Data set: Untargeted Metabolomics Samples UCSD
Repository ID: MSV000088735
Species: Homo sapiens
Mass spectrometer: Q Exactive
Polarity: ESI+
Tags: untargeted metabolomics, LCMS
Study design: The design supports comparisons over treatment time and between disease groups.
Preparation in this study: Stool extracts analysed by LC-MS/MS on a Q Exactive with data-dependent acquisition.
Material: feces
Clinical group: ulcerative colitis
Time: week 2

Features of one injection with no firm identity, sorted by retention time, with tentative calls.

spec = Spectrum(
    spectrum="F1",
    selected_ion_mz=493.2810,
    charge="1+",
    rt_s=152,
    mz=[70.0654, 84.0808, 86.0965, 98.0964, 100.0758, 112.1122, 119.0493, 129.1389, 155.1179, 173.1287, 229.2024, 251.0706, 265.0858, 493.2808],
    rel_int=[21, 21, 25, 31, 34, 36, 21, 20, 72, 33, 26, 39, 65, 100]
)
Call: Tentatively O=C1C2c3cc(ccc3OC2c2ccc(O)cc2)C2CC(O)=NCCCN1CCCCNCCCN2 or a related isomer (C28H36N4O4, [M+H]+).
Candidates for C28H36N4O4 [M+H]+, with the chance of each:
0.37 O=C1C2c3cc(ccc3OC2c2ccc(O)cc2)C2CC(O)=NCCCN1CCCCNCCCN2
0.06 O=C1CC2NCCCNCCCCN(CCCN1)C(=O)C=Cc1ccc(O)c(c1)Oc1ccc2cc1
0.04 O=C1CC2NCCCCNCCCN(CCCN1)C(=O)C1c3cc2ccc3OC1c1ccc(O)cc1
0.04 O=C1CC2NCCCNCCCCN(CCCN1)C(=O)C1c3c(cccc32)OC1c1ccc(O)cc1
0.49 something else
Peaks:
493.2808 = C28H37N4O4+ (precursor)
265.0858 = C17H13O3+
251.0706 = C16H11O3+
229.2024 = C11H25N4O+
173.1287 = C8H17N2O2+
155.1179 = C8H15N2O+
129.1389 = C7H17N2+
119.0493 = C8H7O+
112.1122 = C7H14N+
100.0758 = C5H10NO+
98.0964 = C6H12N+
86.0965 = C5H12N+
84.0808 = C5H10N+
70.0654 = C4H8N+

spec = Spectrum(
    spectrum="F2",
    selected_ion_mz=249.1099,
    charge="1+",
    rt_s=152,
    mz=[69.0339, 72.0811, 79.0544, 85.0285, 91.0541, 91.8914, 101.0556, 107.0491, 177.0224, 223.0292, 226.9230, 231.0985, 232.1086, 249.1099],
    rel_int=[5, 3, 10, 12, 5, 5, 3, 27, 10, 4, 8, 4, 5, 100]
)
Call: Tentative composition C12H18NaO4+.
Candidates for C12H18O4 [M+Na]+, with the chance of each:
0.13 diethyl (1R,2R)-cyclohex-4-ene-1,2-dicarboxylate, CCOC(=O)C1CC=CCC1C(=O)OCC
0.87 something else
Peaks:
249.1099 = C12H18NaO4+ (precursor)
107.0491 = C7H7O+
91.0541 = C7H7+
85.0285 = C4H5O2+
79.0544 = C6H7+
69.0339 = C4H5O+

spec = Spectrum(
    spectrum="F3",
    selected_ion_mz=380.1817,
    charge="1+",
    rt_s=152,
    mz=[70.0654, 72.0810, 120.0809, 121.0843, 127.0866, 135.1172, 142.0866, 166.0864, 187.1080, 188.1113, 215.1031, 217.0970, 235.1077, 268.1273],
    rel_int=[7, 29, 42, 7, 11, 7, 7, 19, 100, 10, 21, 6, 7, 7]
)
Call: Tentatively Asp-Val-Phe, CC(C)C(NC(=O)C(N)CC(=O)O)C(=O)NC(Cc1ccccc1)C(=O)O or a related isomer (C18H25N3O6, [M+H]+).
Candidates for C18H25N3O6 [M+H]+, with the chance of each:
0.69 Asp-Val-Phe, CC(C)C(NC(=O)C(N)CC(=O)O)C(=O)NC(Cc1ccccc1)C(=O)O
0.31 something else
Peaks:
235.1077 = C12H15N2O3+
217.0970 = C12H13N2O2+
215.1031 = C9H15N2O4+
187.1080 = C8H15N2O3+
166.0864 = C9H12NO2+
142.0866 = C7H12NO2+
135.1172 = C10H15+
127.0866 = C6H11N2O+
120.0809 = C8H10N+
72.0810 = C4H10N+
70.0654 = C4H8N+
